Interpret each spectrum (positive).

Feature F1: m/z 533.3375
133.101 23
147.118 25
149.097 26
161.132 21
182.098 23
187.124 77 <C12H15N2+>
199.124 467 <C13H15N2+>
200.127 66
215.119 229 <C13H15N2O+>
216.121 30
227.119 999 <C14H15N2O+>
228.122 168
255.213 21
283.207 61 <C20H27O+>
487.334 24
497.318 53 <C33H41N2O2+ (loss of 2 H2O)>
498.319 23
515.327 172 <C33H43N2O3+ (loss of H2O)>
516.331 66
533.338 23 <precursor>
Annotation: C33H45N2O4+; most likely C33H44N2O4 as [M+H]+. No structure assigned. It comes off at 4.8 min.

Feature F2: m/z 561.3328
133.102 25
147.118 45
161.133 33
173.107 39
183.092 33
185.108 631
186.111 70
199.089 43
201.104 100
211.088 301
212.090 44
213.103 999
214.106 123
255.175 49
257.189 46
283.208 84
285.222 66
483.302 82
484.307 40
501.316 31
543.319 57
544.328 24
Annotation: Formula candidates: C32H46N2NaO5+ (score 0.09, explains 100%). It comes off at 5.0 min.

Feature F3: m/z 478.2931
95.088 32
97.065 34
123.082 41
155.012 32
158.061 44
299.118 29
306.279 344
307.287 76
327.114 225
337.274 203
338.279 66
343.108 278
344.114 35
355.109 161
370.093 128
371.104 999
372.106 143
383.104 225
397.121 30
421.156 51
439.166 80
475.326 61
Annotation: Tentative composition C23H45NO7P+. A better scan would help confirm this. Some main peaks are unassigned, so the spectrum may be mixed. It comes off at 4.8 min.

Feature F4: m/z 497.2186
123.117 204 <C9H15+>
151.111 110 <C10H15O+>
184.075 297 <C9H12O4+•>
309.077 200 <C18H13O5+>
310.080 79
311.090 133
325.070 147
327.087 105 <C18H15O6+>
339.091 91
347.094 161
351.124 123 <C21H19O5+>
365.102 275 <C21H17O6+>
408.194 274 <C25H28O5+•>
409.197 121
419.185 263 <C26H27O5+ (loss of C2H6O3)>
420.187 87
436.188 999 <C26H28O6+•>
437.193 331
461.196 301 <C28H29O6+ (loss of 2 H2O)>
462.200 107
479.208 410 <C28H31O7+ (loss of H2O)>
480.212 183
Annotation: Tentative composition C28H33O8+. It comes off at 4.9 min.
Chance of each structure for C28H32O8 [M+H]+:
  Azasperpyranone A, CCC(C)C=C(C)C=CC1=CC2=C(CO1)C(=O)C(C)(O)C1(O)Oc3c(O)c(O)c(C)c(CO)c3C=C21: 0.27
  something else: 0.73

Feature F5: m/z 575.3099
109.068 106
115.075 120 <C6H11O2+>
123.042 219
123.080 178
137.059 130
161.134 130 <C12H17+>
165.055 130 <C9H9O3+>
181.082 116 <C5H13N2O5+>
185.109 426 <C12H13N2+>
197.079 194
199.088 191 <C12H11N2O+>
201.103 110 <C12H13N2O+>
211.088 999 <C13H11N2O+>
213.103 923 <C13H13N2O+>
239.126 180 <C8H19N2O6+>
243.173 109 <C12H23N2O3+>
253.144 111 <C14H21O4+>
255.120 164
299.201 110 <C20H27O2+>
329.155 131 <C23H21O2+>
351.170 108
515.284 107 <C33H39O5+ (loss of CH4N2O)>
Annotation: Tentative composition C34H43N2O6+. A better scan would help confirm this. It comes off at 4.7 min.
Chance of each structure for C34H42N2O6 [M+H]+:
  Teraspiridole B, CC(=O)OC1CC2C(C)(C)OC(=O)C=CC2(C)C2CCC3(C)OC4(CC3C12C)c1ccccc1N1C(=O)C2(CC2)NC14: 0.27
  something else: 0.73

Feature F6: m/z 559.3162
121.102 63 <C9H13+>
123.043 59
133.102 55 <C10H13+>
138.069 45
139.077 47 <C8H11O2+>
147.118 60 <C11H15+>
159.118 63 <C12H15+>
179.107 53 <C11H15O2+>
181.085 77
183.092 137 <C12H11N2+>
185.108 91 <C12H13N2+>
187.112 64 <C13H15O+>
199.087 181 <C12H11N2O+>
211.087 999 <C13H11N2O+>
212.090 115
213.104 118 <C13H13N2O+>
237.111 53
255.173 115 <C13H23N2O3+>
255.212 68 <C19H27+>
283.208 116 <C20H27O+>
481.286 146 <C32H37N2O2+ (loss of C2H6O3)>
483.293 50 <C33H39O3+ (loss of CH4N2O2)>
Annotation: Composition C34H43N2O5+; not identified further. It comes off at 4.9 min.
Chance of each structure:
  Teraspiridole D 130092, CC(=O)OC1CC2C(C)(C)OC(=O)CCC2(C)C2CCC3(C)OC4(CC3C12C)c1ccccc1N1C(=O)C2(CC2)NC14 as [M+H-H2O]+: 0.21
  CC(=O)OC1CC2C(C)(C)C(=O)C=CC2(C)C2CCC3(C)OC4(CC3C12C)c1ccccc1N1C(=O)C2(CC2)NC14 as [M+H]+ (in silico): 0.05
  something else: 0.74

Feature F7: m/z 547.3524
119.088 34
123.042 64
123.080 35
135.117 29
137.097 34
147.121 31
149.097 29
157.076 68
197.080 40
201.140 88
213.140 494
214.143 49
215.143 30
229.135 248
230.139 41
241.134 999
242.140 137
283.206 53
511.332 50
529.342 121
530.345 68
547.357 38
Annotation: Losses from the precursor: H2O to 529.342. Fragments with one fitting formula: 157.076 C10H9N2+. Formula candidates: C32H48N2NaO4+ (score 0.13, explains 90%); C29H47N4O6+ (score 0.12, explains 94%). It comes off at 5.0 min.

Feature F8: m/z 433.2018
113.060 29
121.065 33
123.080 95 <C8H11O+>
133.027 88
137.059 27
147.045 498 <C9H7O2+>
161.025 65 <C9H5O3+>
161.063 25
173.028 33
175.038 32
225.094 36
253.084 76
281.084 52 <C17H13O4+>
309.078 999 <C18H13O5+>
310.079 175
321.075 136 <C19H13O5+>
322.079 52
323.090 26
365.141 136 <C22H21O5+ (loss of C5H8)>
366.141 24
377.138 191 <C23H21O5+ (loss of C4H8)>
378.147 70
Annotation: C27H29O5+; most likely C27H28O5 as [M+H]+. No structure assigned. A better scan would help confirm this. It comes off at 5.0 min.
Chance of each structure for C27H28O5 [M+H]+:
  aspulvinone H, CC(C)=CCc1cc(C=C2OC(=O)C(c3ccc(O)c(CC=C(C)C)c3)=C2O)ccc1O: 0.33
  something else: 0.67

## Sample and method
Instrument: impact HD
Study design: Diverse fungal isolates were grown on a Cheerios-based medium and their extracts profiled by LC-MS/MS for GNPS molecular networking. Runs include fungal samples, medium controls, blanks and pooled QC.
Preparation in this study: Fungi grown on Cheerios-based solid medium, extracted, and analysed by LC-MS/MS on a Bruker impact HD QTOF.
Material: fungal culture extract
Run type: medium control
Medium: Cheerios-based medium
Data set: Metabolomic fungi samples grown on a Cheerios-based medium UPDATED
